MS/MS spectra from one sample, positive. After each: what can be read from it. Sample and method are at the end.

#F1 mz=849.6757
173.096 3
175.111 4
184.073 18 C9H12O4+•
191.106 27 C12H15O2+
192.110 3
407.331 14 C29H43O+
408.335 4
425.341 100 C29H45O2+
426.345 29
427.348 4
493.328 2
495.307 11
ID: Best ion formula, uncertain: C58H89O4+. Elutes at 15.3 min.

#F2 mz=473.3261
81.070 6 C6H9+
93.070 4 C7H9+
95.085 21 C7H11+
97.101 4 C7H13+
107.086 8 C8H11+
109.065 3
109.101 11 C8H13+
119.086 4 C9H11+
121.101 7 C9H13+
123.116 8 C9H15+
131.085 3
133.101 4 C10H13+
135.117 6 C10H15+
145.101 4 C11H13+
147.117 3
149.132 6 C11H17+
163.148 7 C12H19+
191.106 5 C12H15O2+
231.138 3
315.231 100 C21H31O2+ (loss of C8H14O3)
316.235 22
331.263 25 C22H35O2+ (loss of C7H10O3)
332.267 3
333.241 4 C21H33O3+ (loss of C8H12O2)
349.273 14 C22H37O3+ (loss of C7H8O2)
367.223 5
ID: Best ion formula, uncertain: C29H45O5+. Elutes at 15.2 min.

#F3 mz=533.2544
456.232 2
459.255 1
471.255 3 C32H31N4+ (loss of CH2O3)
476.257 1
477.262 2
485.198 2
486.203 3
487.214 1
487.249 3 C32H31N4O+ (loss of CH2O2)
488.253 1
489.229 1
489.260 1
490.235 1
500.221 10 C32H28N4O2+•
501.225 5
502.230 1
505.261 6 C32H33N4O2+ (loss of CO)
506.262 3
515.244 61 C33H31N4O2+ (loss of H2O)
516.248 22
517.251 4
518.232 2
519.234 1
533.254 100 C33H33N4O3+ (precursor)
ID: Best ion formula, uncertain: C33H33N4O3+. Elutes at 15.1 min.

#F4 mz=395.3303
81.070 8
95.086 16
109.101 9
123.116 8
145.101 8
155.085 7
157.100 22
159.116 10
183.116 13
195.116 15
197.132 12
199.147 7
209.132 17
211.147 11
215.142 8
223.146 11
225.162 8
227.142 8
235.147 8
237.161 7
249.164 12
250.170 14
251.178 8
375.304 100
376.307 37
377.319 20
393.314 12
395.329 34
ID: Composition C28H43O+; not identified further. This scan alone may not settle the call. Elutes at 15.2 min.

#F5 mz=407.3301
95.086 9 C7H11+
97.101 7 C7H13+
109.101 12 C8H13+
137.133 4 C10H17+
157.101 19 C12H13+
175.111 5 C12H15O+
183.115 9
195.116 15 C15H15+
197.131 9 C15H17+
209.131 15 C16H17+ (loss of C13H26O)
210.136 5
211.147 9
221.132 7 C17H17+ (loss of C12H26O)
223.147 13 C17H19+ (loss of C12H24O)
235.148 9 C18H19+ (loss of C11H24O)
239.142 5 C17H19O+ (loss of C12H24)
249.163 10 C19H21+ (loss of C10H22O)
250.171 11 C19H22+•
251.178 6 C19H23+ (loss of C10H20O)
295.204 4 C21H27O+ (loss of C8H16)
389.320 100 C29H41+ (loss of H2O)
390.323 34
391.328 7
405.315 12
407.330 13 C29H43O+ (precursor)
ID: Best ion formula, uncertain: C29H43O+. Elutes at 15.6 min.

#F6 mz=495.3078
331.264 2 C22H35O2+ (loss of C7H9NaO3)
355.224 12 C21H32NaO3+ (loss of C8H12O2)
356.228 3
371.256 8
495.308 100 C29H44NaO5+ (precursor)
ID: C29H44NaO5+; most likely C29H44O5 as [M+Na]+. No structure assigned. This scan alone may not settle the call. Elutes at 15.1 min.

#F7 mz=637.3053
83.050 2 C5H7O+
147.116 16 C11H15+
189.163 2 C14H21+
227.046 2 C10H12O4P+
239.046 7 C11H12O4P+
295.109 3 C15H20O4P+
337.023 49 C11H15O8P2+
338.027 7
393.086 41 C15H23O8P2+
394.090 7
421.367 3
469.117 7 C21H27O8P2+ (loss of C12H24)
470.121 2
479.244 3
493.259 4
525.180 17 C25H35O8P2+ (loss of C8H16)
526.182 4
537.249 4
547.234 2
551.265 4 C29H45O6P2+ (loss of C4H6O2)
552.272 14
553.277 5
581.243 27 C29H43O8P2+ (loss of C4H8)
582.246 10
635.463 10
637.305 100 C33H51O8P2+ (precursor)
ID: Best ion formula, uncertain: C33H51O8P2+. Elutes at 15.0 min.
Chance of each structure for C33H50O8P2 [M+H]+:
- 47% CC(C)(C)c1ccc(OP2(=O)OCC3(CO2)COP(=O)(Oc2ccc(C(C)(C)C)cc2C(C)(C)C)OC3)c(C(C)(C)C)c1
- 53% something else

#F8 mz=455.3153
81.070 4
83.086 3
93.070 4 C7H9+
95.086 12 C7H11+
97.101 4 C7H13+
105.070 3
107.085 7 C8H11+
109.065 13 C7H9O+
109.101 7 C8H13+
119.086 3
121.101 7 C9H13+
123.116 6 C9H15+
133.101 3
135.116 8 C10H15+
137.133 4
145.101 2
149.132 8 C11H17+
163.148 4 C12H19+
177.163 4
191.106 3
219.137 2
231.138 5 C15H19O2+
233.226 3
329.247 100 C22H33O2+ (loss of C7H10O2)
330.251 24
331.253 3
347.257 7 C22H35O3+ (loss of C7H8O)
ID: Best ion formula, uncertain: C29H43O4+. Elutes at 15.4 min.

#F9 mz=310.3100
69.071 3 C5H9+
81.070 3 C6H9+
83.086 8 C6H11+
93.070 4 C7H9+
95.086 3 C7H11+
97.065 5 C6H9O+
97.101 8 C7H13+
100.075 5 C5H10NO+
107.086 3 C8H11+
109.101 4 C8H13+
111.117 3 C8H15+ (loss of C12H25NO)
114.091 4 C6H12NO+ (loss of C14H28)
121.101 4 C9H13+ (loss of C11H27NO)
128.107 3 C7H14NO+ (loss of C13H26)
135.116 4 C10H15+ (loss of C10H25NO)
149.132 3 C11H17+ (loss of C9H23NO)
156.137 3 C9H18NO+ (loss of C11H22)
275.272 13 C20H35+ (loss of H2O + NH3)
293.283 20 C20H37O+ (loss of NH3)
294.287 4
310.310 100 C20H40NO+ (precursor)
ID: C20H40NO+; most likely C20H39NO as [M+H]+. No structure assigned. Elutes at 15.5 min.

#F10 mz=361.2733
81.070 7 C6H9+
83.086 5 C6H11+
93.070 10 C7H9+
95.086 24 C7H11+
97.101 5 C7H13+
105.069 4 C8H9+
107.085 17 C8H11+
109.101 13 C8H13+
119.086 4
121.101 12 C9H13+
123.116 9 C9H15+
131.085 4
133.101 5 C10H13+
135.116 10 C10H15+
137.132 5 C10H17+
145.101 4
149.132 12 C11H17+
157.100 3
163.147 8 C12H19+ (loss of C11H18O3)
177.163 6 C13H21+ (loss of C10H16O3)
191.106 4 C12H15O2+ (loss of C11H22O)
219.136 5
231.137 10 C15H19O2+ (loss of C8H18O)
233.226 7 C17H29+ (loss of C6H8O3)
329.247 100 C22H33O2+ (loss of CH4O)
330.251 26
341.304 3
361.274 22 C23H37O3+ (precursor)
ID: Best ion formula, uncertain: C23H37O3+. Elutes at 15.5 min.
Chance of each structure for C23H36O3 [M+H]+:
- 28% CCC(C=CC(C)C1CCC2C3=CC(=O)OC3(OC)CCC21C)C(C)C
- 72% something else

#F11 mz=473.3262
81.071 5
93.070 4
95.086 12 C7H11+
107.086 6 C8H11+
109.101 13 C8H13+
121.101 7 C9H13+
123.117 8 C9H15+
131.085 3
135.117 6 C10H15+
137.132 3
145.100 3
147.116 3
149.132 6 C11H17+
159.115 3
163.148 7 C12H19+
315.231 100 C21H31O2+ (loss of C8H14O3)
316.235 22
333.241 4 C21H33O3+ (loss of C8H12O2)
ID: Best ion formula, uncertain: C29H45O5+. Elutes at 15.2 min.

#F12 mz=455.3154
81.070 4
93.070 4
95.086 10 C7H11+
97.102 4 C7H13+
107.086 6 C8H11+
109.065 15 C7H9O+
109.101 6 C8H13+
121.101 8 C9H13+
123.117 6 C9H15+
127.075 3
133.101 3
135.116 7 C10H15+
137.132 3
149.133 9 C11H17+
163.148 4 C12H19+
177.164 3
231.138 5 C15H19O2+
233.227 3
329.247 100 C22H33O2+ (loss of C7H10O2)
330.250 24
331.253 3
347.257 9 C22H35O3+ (loss of C7H8O)
ID: Best ion formula, uncertain: C29H43O4+. Elutes at 15.4 min.

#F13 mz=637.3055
83.049 4 C5H7O+
147.116 18 C11H15+
148.120 2
161.131 2
163.015 3 C5H8O4P+
189.163 2
239.046 10 C11H12O4P+
260.990 2
295.109 3 C15H20O4P+
337.023 62 C11H15O8P2+
338.027 8
393.086 49 C15H23O8P2+
394.089 9
469.118 10 C21H27O8P2+ (loss of C12H24)
479.244 4
493.260 4
525.180 23 C25H35O8P2+ (loss of C8H16)
526.183 6
537.249 5
547.233 2
551.265 4
552.272 17
553.276 4
581.242 33 C29H43O8P2+ (loss of C4H8)
582.247 10
583.250 2
635.463 7
637.305 100 C33H51O8P2+ (precursor)
ID: Best ion formula, uncertain: C33H51O8P2+. Elutes at 15.0 min.
Chance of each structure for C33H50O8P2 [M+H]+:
- 47% CC(C)(C)c1ccc(OP2(=O)OCC3(CO2)COP(=O)(Oc2ccc(C(C)(C)C)cc2C(C)(C)C)OC3)c(C(C)(C)C)c1
- 53% something else

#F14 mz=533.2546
471.255 3 C32H31N4+ (loss of CH2O3)
487.251 3 C32H31N4O+ (loss of CH2O2)
500.221 6 C32H28N4O2+•
501.227 4 C32H29N4O2+ (loss of CH4O)
505.259 5 C32H33N4O2+ (loss of CO)
515.244 46 C33H31N4O2+ (loss of H2O)
516.247 16
517.252 3
533.255 100 C33H33N4O3+ (precursor)
ID: Best ion formula, uncertain: C33H33N4O3+. Elutes at 15.1 min.

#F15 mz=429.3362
81.070 11 C6H9+
83.086 5 C6H11+
91.054 5 C7H7+
93.071 9 C7H9+
95.086 14 C7H11+
105.070 5 C8H9+
107.086 12 C8H11+
109.101 9 C8H13+
119.086 4 C9H11+
121.101 9 C9H13+
123.117 7 C9H15+
133.101 6 C10H13+
135.117 7 C10H15+
145.101 6 C11H13+
147.117 7 C11H15+
149.096 6 C10H13O+
149.132 6 C11H17+
159.117 4 C12H15+
161.096 7 C11H13O+
161.132 5 C12H17+
163.148 5 C12H19+
173.096 10 C12H13O+
175.112 8 C12H15O+
191.107 9 C12H15O2+
393.316 12 C28H41O+ (loss of 2 H2O)
411.325 23 C28H43O2+ (loss of H2O)
412.329 5
429.336 100 C28H45O3+ (precursor)
ID: [M+H]+ of C28H44O3; a weak lead is Ergosterol peroxide, CC(C)C(C)C=CC(C)C1CCC2C1(C)CCC1C23C=CC2(CC(O)CCC12C)OO3 or something close to it. Elutes at 15.5 min.
Chance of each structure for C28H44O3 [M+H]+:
- 27% Ergosterol peroxide, CC(C)C(C)C=CC(C)C1CCC2C1(C)CCC1C23C=CC2(CC(O)CCC12C)OO3
- 11% CC(C)CC=CC(C)C1CCC2C1(C)CCC1C23C=CC2(CC(C)(O)CCC12C)OO3
- 6% Carcinomedin, C=C1C(=O)CC(O)CC1=CC=C1CCCC2(C)C1CCC2C(C)CCC(C)C(C)(C)O
- 4% CC(C)C(C)C=CC(C)C1CCC2(C)C1CCC1C3(C)CCC(O)CC34C=CC12OO4
- 3% CC(C)CC1CC1C(C)C1CCC2C1(C)CCC1C23C=CC2(CC(O)CCC12C)OO3
- 49% something else

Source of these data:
Organism: Lamellodysidea (sponge)
Sample metadata: method: C18 reversed phase, positive ESI, Bruker ImpactII Qq-TOF; setting: Solomon Islands; material: frozen sponge tissue; extract: dichloromethane-methanol (1:1)
Project: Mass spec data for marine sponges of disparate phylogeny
Tags: Marine sponge, Natural products
Repository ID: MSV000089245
